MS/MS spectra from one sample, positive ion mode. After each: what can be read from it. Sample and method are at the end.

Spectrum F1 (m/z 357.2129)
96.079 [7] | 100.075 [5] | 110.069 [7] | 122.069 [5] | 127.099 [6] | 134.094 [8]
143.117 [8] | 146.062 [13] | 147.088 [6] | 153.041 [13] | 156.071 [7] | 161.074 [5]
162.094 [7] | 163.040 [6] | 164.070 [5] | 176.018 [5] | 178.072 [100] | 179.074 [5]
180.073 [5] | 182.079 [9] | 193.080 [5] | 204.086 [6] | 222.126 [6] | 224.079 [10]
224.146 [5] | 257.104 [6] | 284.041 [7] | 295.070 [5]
Ion formula probably C16H29N4O5+. The call may need more than this one scan. RT = 2.5 min.
Peak assignments: 224.079: C10H12N2O4+•; 204.086: C8H14NO5+ (loss of C8H15N3); 178.072: C9H10N2O2+•; 164.070: C9H10NO2+ (loss of C7H19N3O3); 153.041: C7H7NO3+•; 147.088: C4H11N4O2+; 143.117: C7H15N2O+; 100.075: C5H10NO+
Ranked candidates for C16H28N4O5 [M+H]+: CCC(C)C(NC(=O)C1CCCN1C(=O)CNC(=O)C(C)N)C(=O)O (0.17); other (0.83)

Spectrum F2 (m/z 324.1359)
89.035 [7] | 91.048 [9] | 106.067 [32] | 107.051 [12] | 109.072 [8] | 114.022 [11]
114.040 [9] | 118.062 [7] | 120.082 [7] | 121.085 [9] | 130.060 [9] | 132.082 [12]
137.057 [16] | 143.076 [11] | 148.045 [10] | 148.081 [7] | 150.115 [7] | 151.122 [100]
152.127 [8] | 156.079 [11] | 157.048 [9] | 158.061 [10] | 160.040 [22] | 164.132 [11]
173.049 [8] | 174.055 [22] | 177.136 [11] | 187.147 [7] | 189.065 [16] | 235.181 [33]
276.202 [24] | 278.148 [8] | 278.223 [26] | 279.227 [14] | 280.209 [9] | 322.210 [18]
Low-mass fragments fit 151.122 C9H15N2+, 121.085 C5H13O3+. RT = 2.9 min

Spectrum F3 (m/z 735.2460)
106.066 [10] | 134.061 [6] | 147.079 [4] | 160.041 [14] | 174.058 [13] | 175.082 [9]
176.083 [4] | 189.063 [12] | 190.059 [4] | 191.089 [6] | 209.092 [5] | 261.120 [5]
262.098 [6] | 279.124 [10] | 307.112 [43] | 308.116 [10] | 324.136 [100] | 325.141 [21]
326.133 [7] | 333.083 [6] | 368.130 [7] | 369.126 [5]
Ion formula probably C32H43N6O10S2+. Likely class: Carboxylic acids and derivatives. RT = 2.6 min.
Peak assignments: 209.092: C10H13N2O3+; 175.082: C5H11N4O3+; 174.058: C7H12NO2S+
Ranked candidates for C16H21N3O5S [2M+H]+: CC1(C)SC(C(NC(=O)C(N)c2ccccc2)C(=O)O)NC1C(=O)O (0.30); other (0.70)

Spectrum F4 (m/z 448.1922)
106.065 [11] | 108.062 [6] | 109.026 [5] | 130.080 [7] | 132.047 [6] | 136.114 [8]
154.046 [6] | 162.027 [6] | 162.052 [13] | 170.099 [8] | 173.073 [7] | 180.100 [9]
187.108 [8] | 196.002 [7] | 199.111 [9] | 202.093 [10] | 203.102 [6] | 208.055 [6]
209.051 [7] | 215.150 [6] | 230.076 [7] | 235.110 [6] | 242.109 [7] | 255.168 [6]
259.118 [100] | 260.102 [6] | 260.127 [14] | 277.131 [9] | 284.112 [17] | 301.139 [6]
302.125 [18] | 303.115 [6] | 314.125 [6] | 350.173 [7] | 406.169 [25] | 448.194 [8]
[M+H]+ of C19H25N7O6; best candidate, uncertain: NC1=NC2NCC(CNc3ccc(C(=O)NC(CCC(=O)O)C(=O)O)cc3)NC2C(=O)N1. Likely class: Carboxylic acids and derivatives. A better scan would help confirm this. RT = 2.9 min.
Peak assignments: 448.194: precursor; 406.169: C18H24N5O6+ (loss of CH2N2); 302.125: C14H16N5O3+ (loss of C5H10N2O3); 260.127: C15H18NO3+ (loss of C4H8N6O3); 260.102: C13H14N3O3+ (loss of C6H12N4O3); 259.118: C13H15N4O2+ (loss of C6H11N3O4); 242.109: C5H16N5O6+; 230.076: C8H12N3O5+; 215.150: C9H19N4O2+; 209.051: C4H9N4O6+; 208.055: C5H10N3O6+; 202.093: C6H12N5O3+; 199.111: C14H15O+; 187.108: C8H15N2O3+; 180.100: C10H14NO2+; 106.065: C7H8N+
Ranked candidates for C19H25N7O6 [M+H]+: NC1=NC2NCC(CNc3ccc(C(=O)NC(CCC(=O)O)C(=O)O)cc3)NC2C(=O)N1 (0.52); other (0.48)

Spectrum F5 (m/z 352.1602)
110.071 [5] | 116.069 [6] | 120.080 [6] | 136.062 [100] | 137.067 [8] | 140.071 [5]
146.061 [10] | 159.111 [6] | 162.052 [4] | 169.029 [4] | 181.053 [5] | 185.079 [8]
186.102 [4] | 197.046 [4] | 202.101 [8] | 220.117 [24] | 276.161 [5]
Ion formula probably C15H22N5O5+. Likely class: Purine nucleosides. RT = 2.9 min.
Peak assignments: 186.102: C11H12N3+ (loss of C4H10N2O5); 159.111: C7H15N2O2+ (loss of C8H7N3O3); 136.062: C5H6N5+; 120.080: C8H10N+; 110.071: C5H8N3+

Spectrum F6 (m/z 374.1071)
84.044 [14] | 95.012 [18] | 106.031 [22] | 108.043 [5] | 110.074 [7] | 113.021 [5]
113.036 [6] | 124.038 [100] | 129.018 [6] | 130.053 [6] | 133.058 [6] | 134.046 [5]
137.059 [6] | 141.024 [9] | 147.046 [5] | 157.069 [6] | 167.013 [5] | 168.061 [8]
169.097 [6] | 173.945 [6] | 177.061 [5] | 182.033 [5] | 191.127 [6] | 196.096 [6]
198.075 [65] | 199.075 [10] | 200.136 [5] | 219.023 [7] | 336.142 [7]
Ion formula probably C15H20NO10+. RT = 1.0 min.
Peak assignments: 199.075: C13H11O2+ (loss of C2H9NO8); 198.075: C9H12NO4+ (loss of C6H8O6); 196.096: C10H14NO3+ (loss of C5H6O7); 137.059: C8H9O2+; 129.018: C5H5O4+; 124.038: C6H6NO2+; 108.043: C6H6NO+; 95.012: C5H3O2+; 84.044: C4H6NO+

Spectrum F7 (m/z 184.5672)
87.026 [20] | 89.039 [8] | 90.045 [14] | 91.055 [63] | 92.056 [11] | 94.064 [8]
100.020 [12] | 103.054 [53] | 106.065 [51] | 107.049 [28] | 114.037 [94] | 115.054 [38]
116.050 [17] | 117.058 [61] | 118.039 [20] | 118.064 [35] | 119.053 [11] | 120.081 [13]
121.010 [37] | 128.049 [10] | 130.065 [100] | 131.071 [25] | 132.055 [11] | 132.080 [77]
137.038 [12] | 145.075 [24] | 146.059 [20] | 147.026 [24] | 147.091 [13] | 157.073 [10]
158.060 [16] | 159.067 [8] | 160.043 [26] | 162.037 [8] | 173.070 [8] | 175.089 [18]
Unknown. RT = 2.6 min

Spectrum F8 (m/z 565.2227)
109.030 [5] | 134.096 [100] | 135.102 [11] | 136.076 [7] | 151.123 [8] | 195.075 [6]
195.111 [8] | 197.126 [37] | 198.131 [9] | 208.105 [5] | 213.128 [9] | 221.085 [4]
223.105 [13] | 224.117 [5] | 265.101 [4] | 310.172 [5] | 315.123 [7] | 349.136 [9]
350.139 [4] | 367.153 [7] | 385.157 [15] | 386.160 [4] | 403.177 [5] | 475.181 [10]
Low-mass fragments fit 151.123 C9H15N2+, 134.096 C9H12N+. RT = 2.7 min

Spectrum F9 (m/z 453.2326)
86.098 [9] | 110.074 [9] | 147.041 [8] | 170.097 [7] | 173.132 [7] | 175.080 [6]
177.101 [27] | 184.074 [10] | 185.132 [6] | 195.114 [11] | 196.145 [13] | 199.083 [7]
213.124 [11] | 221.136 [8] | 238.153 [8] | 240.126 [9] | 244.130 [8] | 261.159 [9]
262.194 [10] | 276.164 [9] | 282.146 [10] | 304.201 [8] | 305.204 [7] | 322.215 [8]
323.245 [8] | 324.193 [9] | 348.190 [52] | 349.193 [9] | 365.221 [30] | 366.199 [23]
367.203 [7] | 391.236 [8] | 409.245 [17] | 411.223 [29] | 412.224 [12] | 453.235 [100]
Ion formula probably C21H33N4O7+. A better scan would help confirm this. RT = 2.9 min.
Peak assignments: 453.235: precursor; 411.223: C19H31N4O6+ (loss of C2H2O); 409.245: C20H33N4O5+ (loss of CO2); 348.190: C18H26N3O4+ (loss of C3H7NO3); 322.215: C20H26N4+•; 304.201: C17H26N3O2+ (loss of C4H7NO5); 282.146: C15H22O5+•; 261.159: C15H21N2O2+ (loss of C6H12N2O5); 238.153: C12H20N3O2+; 213.124: C13H15N3+•; 199.083: C9H13NO4+•; 185.132: C14H17+; 177.101: C10H13N2O+; 173.132: C13H17+

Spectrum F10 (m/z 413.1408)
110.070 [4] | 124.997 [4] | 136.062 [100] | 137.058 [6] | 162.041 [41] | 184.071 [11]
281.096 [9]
[M+H]+ of C15H20N6O8, probably N6-Threonylcarbamoyladenosine, CC(O)C(NC(=O)Nc1ncnc2c1ncn2C1OC(CO)C(O)C1O)C(=O)O. RT = 2.9 min.
Peak assignments: 281.096: C9H17N2O8+ (loss of C6H4N4); 184.071: C7H10N3O3+; 162.041: C6H4N5O+; 136.062: C5H6N5+ protonated adenine; 124.997: C4HN2O3+; 110.070: C5H8N3+
Ranked candidates for C15H20N6O8 [M+H]+: N6-Threonylcarbamoyladenosine, CC(O)C(NC(=O)Nc1ncnc2c1ncn2C1OC(CO)C(O)C1O)C(=O)O (0.78); CC(O)C(NC(=O)Nc1ncnc2nc[nH]c12)C(=O)OC1OC(CO)C(O)C1O (0.04); other (0.18)

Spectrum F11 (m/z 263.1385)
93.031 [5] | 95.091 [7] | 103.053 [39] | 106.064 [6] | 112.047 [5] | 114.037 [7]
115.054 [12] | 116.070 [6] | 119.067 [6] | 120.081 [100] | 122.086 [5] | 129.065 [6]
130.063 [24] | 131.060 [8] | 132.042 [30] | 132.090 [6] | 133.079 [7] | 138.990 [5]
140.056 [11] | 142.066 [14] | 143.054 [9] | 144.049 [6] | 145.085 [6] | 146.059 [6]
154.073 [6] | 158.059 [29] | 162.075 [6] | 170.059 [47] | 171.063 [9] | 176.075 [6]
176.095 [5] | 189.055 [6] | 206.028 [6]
Ion C14H19N2O3+, likely [M+H]+ of C14H18N2O3; structure open. Likely class: Carboxylic acids and derivatives. RT = 2.9 min.
Peak assignments: 189.055: C11H9O3+ (loss of C3H10N2); 170.059: C11H8NO+ (loss of C3H11NO2); 158.059: C10H8NO+ (loss of C4H11NO2); 146.059: C9H8NO+ (loss of C5H11NO2); 145.085: C7H13O3+ (loss of C7H6N2); 142.066: C10H8N+ (loss of C4H11NO3); 131.060: C8H7N2+ (loss of C6H12O3); 129.065: C5H9N2O2+ (loss of C9H10O); 120.081: C8H10N+ (loss of C6H9NO3); 116.070: C5H10NO2+ (loss of C9H9NO); 115.054: C9H7+ (loss of C5H12N2O3); 106.064: C7H8N+ (loss of C7H11NO3); 103.053: C8H7+ (loss of C6H12N2O3)

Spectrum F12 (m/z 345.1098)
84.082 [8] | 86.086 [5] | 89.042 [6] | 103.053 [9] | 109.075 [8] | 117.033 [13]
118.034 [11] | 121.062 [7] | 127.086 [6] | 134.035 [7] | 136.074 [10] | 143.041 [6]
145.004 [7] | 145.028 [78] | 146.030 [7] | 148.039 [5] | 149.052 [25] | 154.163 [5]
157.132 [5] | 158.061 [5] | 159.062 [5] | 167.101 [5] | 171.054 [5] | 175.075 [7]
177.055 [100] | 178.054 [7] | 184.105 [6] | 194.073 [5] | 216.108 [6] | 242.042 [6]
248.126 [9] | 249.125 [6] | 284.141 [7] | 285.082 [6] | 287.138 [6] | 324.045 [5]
Low-mass fragments fit 109.075 C6H9N2+, 103.053 C8H7+. RT = 2.8 min

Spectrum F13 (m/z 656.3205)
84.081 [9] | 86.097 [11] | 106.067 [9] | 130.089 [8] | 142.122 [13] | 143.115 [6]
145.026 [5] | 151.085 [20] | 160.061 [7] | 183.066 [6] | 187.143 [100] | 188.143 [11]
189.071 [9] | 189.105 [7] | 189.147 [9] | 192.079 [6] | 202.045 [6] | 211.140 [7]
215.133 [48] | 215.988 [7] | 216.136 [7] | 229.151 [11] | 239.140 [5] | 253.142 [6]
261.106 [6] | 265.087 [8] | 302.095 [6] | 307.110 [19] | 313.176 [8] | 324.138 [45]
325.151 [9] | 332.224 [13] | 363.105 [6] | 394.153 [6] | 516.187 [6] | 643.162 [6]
Low-mass fragments fit 86.097 C5H12N+, 84.081 C5H10N+. RT = 2.6 min

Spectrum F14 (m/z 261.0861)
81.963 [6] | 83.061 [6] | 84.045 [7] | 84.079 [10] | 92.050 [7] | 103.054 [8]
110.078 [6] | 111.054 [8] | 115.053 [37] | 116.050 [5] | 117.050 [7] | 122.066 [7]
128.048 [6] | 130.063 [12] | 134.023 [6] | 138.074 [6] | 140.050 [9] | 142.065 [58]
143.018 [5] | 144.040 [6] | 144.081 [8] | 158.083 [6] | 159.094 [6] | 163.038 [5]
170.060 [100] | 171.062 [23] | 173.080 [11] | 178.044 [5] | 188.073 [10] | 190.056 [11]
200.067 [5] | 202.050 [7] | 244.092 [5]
Ion C13H13N2O4+, likely [M+H]+ of C13H12N2O4; structure open. RT = 2.8 min.
Peak assignments: 170.060: C11H8NO+ (loss of C2H5NO3); 163.038: C9H7O3+ (loss of C4H6N2O); 142.065: C10H8N+ (loss of C3H5NO4); 140.050: C10H6N+ (loss of C3H7NO4); 134.023: C7H4NO2+ (loss of C6H9NO2); 116.050: C8H6N+ (loss of C5H7NO4); 115.053: C9H7+ (loss of C4H6N2O4); 111.054: C5H7N2O+ (loss of C8H6O3); 103.054: C8H7+ (loss of C5H6N2O4); 92.050: C6H6N+ (loss of C7H7NO4); 83.061: C4H7N2+ (loss of C9H6O4)
Ranked candidates for C13H12N2O4 [M+H]+: O=C(O)C1Cc2c([nH]c3ccccc23)C(C(=O)O)N1 (0.20); other (0.80)

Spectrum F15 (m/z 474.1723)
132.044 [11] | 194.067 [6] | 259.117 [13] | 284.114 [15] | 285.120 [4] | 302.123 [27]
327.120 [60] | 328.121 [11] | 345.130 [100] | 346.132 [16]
[M+H]+ of C20H23N7O7, probably Folinic acid, Nc1nc(=O)c2c([nH]1)NCC(CNc1ccc(C(=O)NC(CCC(=O)O)C(=O)O)cc1)N2C=O. Likely class: Carboxylic acids and derivatives. RT = 2.6 min.
Peak assignments: 345.130: C15H17N6O4+ (loss of C5H7NO3); 327.120: C15H15N6O3+ (*C(=O)c1ccc(NCC2CNc3[nH]c(N)nc(=O)c3N2C=O)cc1); 284.114: C14H14N5O2+ (loss of C6H10N2O5); 194.067: C7H8N5O2+ (*C1CNc2[nH]c(N)nc(=O)c2N1C=O); 132.044: C8H6NO+
Ranked candidates for C20H23N7O7 [M+H]+: Folinic acid, Nc1nc(=O)c2c([nH]1)NCC(CNc1ccc(C(=O)NC(CCC(=O)O)C(=O)O)cc1)N2C=O (0.74); CN1C(=O)c2nc(N)nc(=O)n2CC1CNc1ccc(C(=O)NC(CCC(=O)O)C(=O)O)cc1 (0.05); 10-Formyltetrahydrofolate, Nc1nc2c(c(=O)[nH]1)NC(CN(C=O)c1ccc(C(=O)NC(CCC(=O)O)C(=O)O)cc1)CN2 (0.03); other (0.18)

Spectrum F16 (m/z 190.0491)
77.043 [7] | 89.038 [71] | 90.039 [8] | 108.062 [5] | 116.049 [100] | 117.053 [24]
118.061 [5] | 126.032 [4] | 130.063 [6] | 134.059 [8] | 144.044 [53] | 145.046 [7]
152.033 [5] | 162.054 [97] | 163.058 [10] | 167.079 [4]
[M+H]+ of C10H7NO3, probably Kynurenic acid, O=C(O)c1cc(=O)c2ccccc2[nH]1. Likely class: Quinolines and derivatives. RT = 2.7 min.
Peak assignments: 162.054: C9H8NO2+ (loss of CO); 152.033: C7H6NO3+ (loss of C3H2); 144.044: C9H6NO+ (loss of CH2O2); 134.059: C8H8NO+ (loss of C2O2); 116.049: C8H6N+ (loss of C2H2O3); 89.038: C7H5+ (loss of C3H3NO3)
Ranked candidates for C10H7NO3 [M+H]+: Kynurenic acid, O=C(O)c1cc(=O)c2ccccc2[nH]1 (0.73); 8-hydroxy-2-quinolinecarboxylic acid, O=C(O)c1ccc2cccc(O)c2n1 (0.05); other (0.22)

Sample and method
Species: Mus musculus
Mass spectrometer: maXis
Preparation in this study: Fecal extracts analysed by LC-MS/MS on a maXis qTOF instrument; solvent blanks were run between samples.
Material: feces
Treatment: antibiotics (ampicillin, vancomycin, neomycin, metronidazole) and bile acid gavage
Method: maXis qTOF, LC-MS/MS
Time: 24 hours
Data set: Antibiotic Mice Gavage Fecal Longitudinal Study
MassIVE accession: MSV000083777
